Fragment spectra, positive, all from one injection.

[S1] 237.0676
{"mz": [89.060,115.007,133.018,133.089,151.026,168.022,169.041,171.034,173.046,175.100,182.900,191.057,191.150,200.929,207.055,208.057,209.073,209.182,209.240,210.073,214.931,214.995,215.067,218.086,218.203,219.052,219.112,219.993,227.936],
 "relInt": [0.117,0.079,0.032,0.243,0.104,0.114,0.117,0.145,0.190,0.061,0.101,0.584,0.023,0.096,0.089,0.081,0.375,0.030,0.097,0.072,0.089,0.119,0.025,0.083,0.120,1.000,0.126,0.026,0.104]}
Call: Neutral losses: CO to 209.073. Retention time: 2.4 min.

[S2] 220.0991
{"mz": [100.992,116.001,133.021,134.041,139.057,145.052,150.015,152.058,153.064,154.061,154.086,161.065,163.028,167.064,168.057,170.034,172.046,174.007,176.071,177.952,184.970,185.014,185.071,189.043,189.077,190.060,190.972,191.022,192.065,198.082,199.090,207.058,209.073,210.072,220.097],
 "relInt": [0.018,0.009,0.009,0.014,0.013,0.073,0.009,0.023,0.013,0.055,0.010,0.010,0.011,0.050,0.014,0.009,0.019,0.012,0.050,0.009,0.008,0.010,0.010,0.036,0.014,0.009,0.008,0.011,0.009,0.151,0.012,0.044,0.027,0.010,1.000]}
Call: Tentative composition C12H14NO3+. A better scan would help confirm this. Retention time: 2.4 min.

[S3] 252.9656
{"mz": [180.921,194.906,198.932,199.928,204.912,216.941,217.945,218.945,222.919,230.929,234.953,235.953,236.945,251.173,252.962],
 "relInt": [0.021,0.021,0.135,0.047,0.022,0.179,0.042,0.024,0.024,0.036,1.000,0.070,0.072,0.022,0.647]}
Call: Reads as inorganic or metal-containing ion. Retention time: 2.4 min.

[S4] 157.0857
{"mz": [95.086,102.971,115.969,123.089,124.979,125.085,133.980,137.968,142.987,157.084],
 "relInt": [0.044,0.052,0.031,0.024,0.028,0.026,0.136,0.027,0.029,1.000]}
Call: Reads as inorganic or metal-containing ion. A better scan would help confirm this. Retention time: 2.6 min.

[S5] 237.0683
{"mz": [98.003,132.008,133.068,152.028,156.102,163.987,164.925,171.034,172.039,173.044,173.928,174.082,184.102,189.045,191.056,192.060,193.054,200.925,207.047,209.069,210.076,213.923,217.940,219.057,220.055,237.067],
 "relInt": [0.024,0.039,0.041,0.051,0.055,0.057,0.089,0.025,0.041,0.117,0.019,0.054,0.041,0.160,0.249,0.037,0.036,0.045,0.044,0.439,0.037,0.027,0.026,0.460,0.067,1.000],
 "assignment": ["","","","","","","","","C10H6NO2+","","","","","","","","","","","C13H9N2O+","","","","","","C14H9N2O2+ precursor"]}
Call: Tentative composition C14H9N2O2+. A better scan would help confirm this. Retention time: 2.7 min.

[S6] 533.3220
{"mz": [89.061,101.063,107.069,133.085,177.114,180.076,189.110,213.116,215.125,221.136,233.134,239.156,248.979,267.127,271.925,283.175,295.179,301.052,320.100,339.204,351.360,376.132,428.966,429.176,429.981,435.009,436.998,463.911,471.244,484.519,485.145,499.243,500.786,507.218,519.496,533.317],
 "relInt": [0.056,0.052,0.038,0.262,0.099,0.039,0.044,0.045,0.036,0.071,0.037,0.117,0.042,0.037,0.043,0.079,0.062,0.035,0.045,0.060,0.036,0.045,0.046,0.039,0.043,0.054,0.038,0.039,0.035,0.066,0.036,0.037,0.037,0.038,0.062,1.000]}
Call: Tentative composition C23H49O13+. A better scan would help confirm this. Retention time: 2.7 min.

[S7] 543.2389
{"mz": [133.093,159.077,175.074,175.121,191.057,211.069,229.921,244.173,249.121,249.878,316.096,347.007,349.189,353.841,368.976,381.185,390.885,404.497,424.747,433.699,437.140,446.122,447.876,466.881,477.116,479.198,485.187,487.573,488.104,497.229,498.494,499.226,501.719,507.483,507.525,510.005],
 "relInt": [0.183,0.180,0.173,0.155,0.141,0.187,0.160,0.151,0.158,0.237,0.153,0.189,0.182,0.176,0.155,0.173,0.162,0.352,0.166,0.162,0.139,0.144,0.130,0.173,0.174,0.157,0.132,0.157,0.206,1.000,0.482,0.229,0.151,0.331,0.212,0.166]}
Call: Neutral losses: CH2O2 to 497.229, C6H10O5 to 381.185. Retention time: 2.7 min.

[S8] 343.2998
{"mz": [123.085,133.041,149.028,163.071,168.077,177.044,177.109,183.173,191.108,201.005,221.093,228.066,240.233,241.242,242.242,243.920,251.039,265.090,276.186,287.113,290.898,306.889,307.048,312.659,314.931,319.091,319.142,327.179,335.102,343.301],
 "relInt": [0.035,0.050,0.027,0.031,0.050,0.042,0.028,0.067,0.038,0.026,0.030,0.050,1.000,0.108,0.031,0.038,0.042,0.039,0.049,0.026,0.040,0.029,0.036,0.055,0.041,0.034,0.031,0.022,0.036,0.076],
 "assignment": ["","","","","","","","C12H23O+","","","","","C15H30NO+","","","","","","","","","","","","","","","","",""]}
Call: Tentative composition C19H39N2O3+. A better scan would help confirm this. Retention time: 4.7 min.

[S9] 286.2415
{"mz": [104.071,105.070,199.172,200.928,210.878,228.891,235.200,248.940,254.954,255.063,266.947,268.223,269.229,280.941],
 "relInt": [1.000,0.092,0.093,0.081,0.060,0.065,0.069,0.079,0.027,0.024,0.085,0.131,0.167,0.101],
 "assignment": ["C4H10NO2+","C8H9+","","","","","","","","","","","",""]}
Call: Tentative composition C16H32NO3+. A better scan would help confirm this. Retention time: 5.8 min.
Possible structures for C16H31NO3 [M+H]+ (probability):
0.12 3-[dodecanoyl(methyl)amino]propanoic acid, CCCCCCCCCCCC(=O)N(C)CCC(=O)O
0.07 3-(dodecanoylamino)-2-methylpropanoic acid, CCCCCCCCCCCC(=O)NCC(C)C(=O)O
0.81 other

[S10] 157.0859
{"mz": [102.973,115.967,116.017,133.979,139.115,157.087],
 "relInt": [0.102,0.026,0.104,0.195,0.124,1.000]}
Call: Reads as inorganic or metal-containing ion. A better scan would help confirm this. Retention time: 6.0 min.

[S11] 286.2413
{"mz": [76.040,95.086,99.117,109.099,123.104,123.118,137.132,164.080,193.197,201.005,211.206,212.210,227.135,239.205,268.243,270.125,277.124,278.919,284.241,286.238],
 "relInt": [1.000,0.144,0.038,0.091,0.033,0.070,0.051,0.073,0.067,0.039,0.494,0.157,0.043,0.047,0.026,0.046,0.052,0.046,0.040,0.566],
 "assignment": ["C2H6NO2+","C7H11+","","","","C9H15+","C10H17+","","C14H25+","","C14H27O+","","","","","","","","","C16H32NO3+ precursor"]}
Call: Likely Gly-C14:0, CCCCCCCCCCCCCC(=O)NCC(=O)O or a close isomer (C16H31NO3, [M+H]+). Likely class: Carboxylic acids and derivatives. Retention time: 6.1 min.
Possible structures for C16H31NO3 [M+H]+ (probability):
0.85 Gly-C14:0, CCCCCCCCCCCCCC(=O)NCC(=O)O
0.15 other

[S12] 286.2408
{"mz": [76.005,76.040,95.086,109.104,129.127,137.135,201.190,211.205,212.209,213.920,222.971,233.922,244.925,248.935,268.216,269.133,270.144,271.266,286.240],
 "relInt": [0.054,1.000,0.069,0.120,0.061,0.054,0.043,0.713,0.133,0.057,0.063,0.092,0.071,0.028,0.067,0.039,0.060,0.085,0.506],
 "assignment": ["","C2H6NO2+","C7H11+","","C8H17O+","","","C14H27O+","","","","","","","","","","","C16H32NO3+ precursor"]}
Call: Likely Gly-C14:0, CCCCCCCCCCCCCC(=O)NCC(=O)O or a close isomer (C16H31NO3, [M+H]+). A better scan would help confirm this. Retention time: 6.2 min.
Possible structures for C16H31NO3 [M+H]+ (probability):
0.35 Gly-C14:0, CCCCCCCCCCCCCC(=O)NCC(=O)O
0.65 other

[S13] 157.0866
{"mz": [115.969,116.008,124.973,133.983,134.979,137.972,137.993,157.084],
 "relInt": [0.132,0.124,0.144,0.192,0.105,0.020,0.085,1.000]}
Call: Reads as inorganic or metal-containing ion. A better scan would help confirm this. Retention time: 6.2 min.

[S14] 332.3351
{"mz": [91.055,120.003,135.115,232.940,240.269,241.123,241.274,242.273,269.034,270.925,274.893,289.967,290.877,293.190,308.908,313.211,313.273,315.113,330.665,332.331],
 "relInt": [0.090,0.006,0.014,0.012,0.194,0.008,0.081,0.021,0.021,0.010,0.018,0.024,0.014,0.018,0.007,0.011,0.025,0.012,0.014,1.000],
 "assignment": ["C7H7+","","","","C16H34N+","","","","","","","","","","","","","","","C23H42N+ precursor"]}
Call: Benzyl-dimethyl-tetradecylammonium, CCCCCCCCCCCCCC[N+](C)(C)Cc1ccccc1 or a close isomer (C23H42N, [M]+). Likely class: Benzene and substituted derivatives. A better scan would help confirm this. Retention time: 6.2 min.
Possible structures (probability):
0.39 Benzyl-dimethyl-tetradecylammonium, CCCCCCCCCCCCCC[N+](C)(C)Cc1ccccc1 as [M]+
0.04 Piptamine(antibiotic), CCCCCCCCCCCCCCCN(C)Cc1ccccc1 as [M+H]+
0.57 other

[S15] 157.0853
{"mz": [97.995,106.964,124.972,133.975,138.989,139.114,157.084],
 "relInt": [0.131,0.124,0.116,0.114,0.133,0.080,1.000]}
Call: Reads as inorganic or metal-containing ion. A better scan would help confirm this. Retention time: 6.4 min.

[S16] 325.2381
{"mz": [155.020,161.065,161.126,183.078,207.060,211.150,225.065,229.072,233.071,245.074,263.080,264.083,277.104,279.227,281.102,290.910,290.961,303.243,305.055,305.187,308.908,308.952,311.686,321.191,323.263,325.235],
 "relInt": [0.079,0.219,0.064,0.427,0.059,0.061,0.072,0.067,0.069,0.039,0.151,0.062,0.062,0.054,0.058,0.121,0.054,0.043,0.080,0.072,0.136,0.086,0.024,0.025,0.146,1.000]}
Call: Ion formula C17H34NaO4+; adduct and structure open. Another ion of the same compound would help confirm this. Some main peaks are unassigned, so the spectrum may be mixed. Retention time: 6.4 min.

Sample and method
Organism: Homo sapiens
Acquired on: maXis
Run details: method: C18 reverse phase, ESI positive, maXis; clinical group: healthy; extract: ethanol-water 1:1; material: facial skin swab
Title: Shiseido skin samples
Accession: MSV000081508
